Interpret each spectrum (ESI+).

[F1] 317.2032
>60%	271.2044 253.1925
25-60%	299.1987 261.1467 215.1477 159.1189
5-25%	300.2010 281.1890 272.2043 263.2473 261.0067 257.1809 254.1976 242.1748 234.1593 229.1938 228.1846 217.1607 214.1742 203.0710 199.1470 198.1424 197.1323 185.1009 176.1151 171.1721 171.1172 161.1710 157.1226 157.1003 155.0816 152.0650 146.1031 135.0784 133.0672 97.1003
Neutral losses: C2H4O2 to 257.1809. Fragments with one fitting formula: 97.1003 C7H13+. Retention 304 s.

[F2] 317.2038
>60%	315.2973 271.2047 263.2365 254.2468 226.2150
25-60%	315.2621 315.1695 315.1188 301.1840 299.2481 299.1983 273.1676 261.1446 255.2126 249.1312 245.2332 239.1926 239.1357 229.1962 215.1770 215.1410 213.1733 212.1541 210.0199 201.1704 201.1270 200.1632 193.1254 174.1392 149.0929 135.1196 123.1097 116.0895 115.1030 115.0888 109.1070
Tentative composition C15H29N2O5+. This scan alone may not settle the call. Some main peaks are unassigned, so the spectrum may be mixed. Retention 306 s.

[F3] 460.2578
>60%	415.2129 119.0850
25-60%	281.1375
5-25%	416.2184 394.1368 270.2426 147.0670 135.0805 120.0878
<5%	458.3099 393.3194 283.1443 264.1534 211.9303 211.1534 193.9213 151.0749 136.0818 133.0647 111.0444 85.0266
Ranked ion formulas (unconfirmed): C28H34N3O3+ (score 0.24, explains 82%). Retention 313 s.

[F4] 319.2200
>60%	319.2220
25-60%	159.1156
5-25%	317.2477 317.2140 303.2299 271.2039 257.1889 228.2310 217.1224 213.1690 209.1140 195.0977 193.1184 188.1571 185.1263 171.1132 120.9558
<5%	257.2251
Tentative composition C20H29O3+. What was isolated is the M+2 isotope of that ion. Retention 319 s.

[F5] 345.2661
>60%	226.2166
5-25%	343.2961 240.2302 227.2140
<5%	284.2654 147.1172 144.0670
Ranked ion formulas (unconfirmed): C20H33N4O+ (score 0.09, explains 49%). Retention 286 s.

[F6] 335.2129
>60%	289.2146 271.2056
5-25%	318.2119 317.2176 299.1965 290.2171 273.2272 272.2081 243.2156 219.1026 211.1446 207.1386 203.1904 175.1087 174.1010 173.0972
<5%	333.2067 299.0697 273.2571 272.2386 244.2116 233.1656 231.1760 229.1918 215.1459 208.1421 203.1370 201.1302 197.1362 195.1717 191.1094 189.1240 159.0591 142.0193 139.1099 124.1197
Tentative composition C20H29O4+. What was isolated is the M+2 isotope of that ion. Retention 282 s.

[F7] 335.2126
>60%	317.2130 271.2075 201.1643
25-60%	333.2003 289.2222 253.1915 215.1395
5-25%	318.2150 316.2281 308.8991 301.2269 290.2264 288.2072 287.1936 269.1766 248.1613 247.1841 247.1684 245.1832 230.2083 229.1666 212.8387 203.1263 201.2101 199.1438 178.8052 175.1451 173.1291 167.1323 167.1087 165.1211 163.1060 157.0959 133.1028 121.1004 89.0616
Neutral losses: H2S to 301.2269. Fragments with one fitting formula: 163.1060 C6H15N2O3+. Retention 305 s.

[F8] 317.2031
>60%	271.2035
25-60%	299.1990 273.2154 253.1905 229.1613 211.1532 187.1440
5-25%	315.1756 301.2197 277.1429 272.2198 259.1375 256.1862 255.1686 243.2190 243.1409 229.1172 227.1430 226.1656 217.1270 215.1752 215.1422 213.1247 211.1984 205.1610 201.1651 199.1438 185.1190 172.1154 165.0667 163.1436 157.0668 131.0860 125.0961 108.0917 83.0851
Neutral losses: CO2 to 273.2154. Fragments with one fitting formula: 83.0851 C6H11+. Retention 313 s.

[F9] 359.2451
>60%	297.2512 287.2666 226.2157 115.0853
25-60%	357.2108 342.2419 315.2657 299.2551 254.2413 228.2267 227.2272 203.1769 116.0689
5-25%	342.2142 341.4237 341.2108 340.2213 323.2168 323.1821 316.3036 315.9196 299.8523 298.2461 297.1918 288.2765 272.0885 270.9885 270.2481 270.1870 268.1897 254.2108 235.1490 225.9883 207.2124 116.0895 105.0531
Fragments with one fitting formula: 116.0689 C5H10NO2+, 115.0853 C5H11N2O+, 105.0531 C4H9O3+. Retention 287 s.

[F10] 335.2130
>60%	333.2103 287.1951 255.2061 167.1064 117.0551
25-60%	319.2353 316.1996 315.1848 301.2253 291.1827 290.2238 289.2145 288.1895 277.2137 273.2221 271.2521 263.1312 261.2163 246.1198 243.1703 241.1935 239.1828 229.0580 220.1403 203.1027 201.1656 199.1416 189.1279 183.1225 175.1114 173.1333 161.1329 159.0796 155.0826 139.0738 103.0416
Tentative composition C20H29O4+. What was isolated is the M+2 isotope of that ion. Retention 318 s.

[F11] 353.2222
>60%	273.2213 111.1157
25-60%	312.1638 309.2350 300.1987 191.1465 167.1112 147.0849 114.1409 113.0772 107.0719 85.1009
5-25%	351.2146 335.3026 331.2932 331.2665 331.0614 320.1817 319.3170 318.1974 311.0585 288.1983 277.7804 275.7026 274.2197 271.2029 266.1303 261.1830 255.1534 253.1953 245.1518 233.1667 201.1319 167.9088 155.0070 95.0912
Tentative composition C22H29N2O2+. This scan alone may not settle the call. Retention 320 s.

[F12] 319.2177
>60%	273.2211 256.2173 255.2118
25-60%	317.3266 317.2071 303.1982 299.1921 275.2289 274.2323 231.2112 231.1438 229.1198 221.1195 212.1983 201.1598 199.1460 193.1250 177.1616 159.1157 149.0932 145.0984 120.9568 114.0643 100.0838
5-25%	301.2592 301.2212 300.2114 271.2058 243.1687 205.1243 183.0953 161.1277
Neutral losses: CO2 to 275.2289. Fragments with one fitting formula: 114.0643 C4H8N3O+. Retention 320 s.

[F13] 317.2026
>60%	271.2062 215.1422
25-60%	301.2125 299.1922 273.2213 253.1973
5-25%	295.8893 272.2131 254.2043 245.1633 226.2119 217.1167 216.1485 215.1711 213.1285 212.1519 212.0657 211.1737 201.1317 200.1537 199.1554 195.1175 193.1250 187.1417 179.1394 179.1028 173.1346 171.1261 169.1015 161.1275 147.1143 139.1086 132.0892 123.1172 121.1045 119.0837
Neutral losses: H2O to 299.1922. Fragments with one fitting formula: 123.1172 C9H15+. Retention 302 s.

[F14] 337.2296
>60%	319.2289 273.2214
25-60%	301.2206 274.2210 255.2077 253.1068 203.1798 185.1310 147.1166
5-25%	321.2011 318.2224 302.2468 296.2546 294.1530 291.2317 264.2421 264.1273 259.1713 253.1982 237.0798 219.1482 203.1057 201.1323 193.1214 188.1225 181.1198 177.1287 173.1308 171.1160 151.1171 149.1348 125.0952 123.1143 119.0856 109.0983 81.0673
Tentative composition C20H31O4+. What was isolated is the M+2 isotope of that ion. Retention 313 s.

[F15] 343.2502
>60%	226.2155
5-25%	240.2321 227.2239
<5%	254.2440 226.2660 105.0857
Ranked ion formulas (unconfirmed): C20H31N4O+ (score 0.09, explains 65%). Retention 291 s.

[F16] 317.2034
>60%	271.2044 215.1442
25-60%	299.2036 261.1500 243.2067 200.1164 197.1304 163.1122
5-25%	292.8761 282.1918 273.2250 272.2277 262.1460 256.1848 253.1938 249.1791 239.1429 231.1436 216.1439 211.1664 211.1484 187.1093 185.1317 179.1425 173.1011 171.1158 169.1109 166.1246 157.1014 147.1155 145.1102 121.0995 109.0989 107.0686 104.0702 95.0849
Fragments with one fitting formula: 107.0686 C4H11O3+, 104.0702 C4H10NO2+. Retention 303 s.

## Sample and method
Sample origin: Homo sapiens
MS platform: maXis
Preparation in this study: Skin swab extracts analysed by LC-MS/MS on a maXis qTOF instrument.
Material: skin swab extract
Project: skin swabs
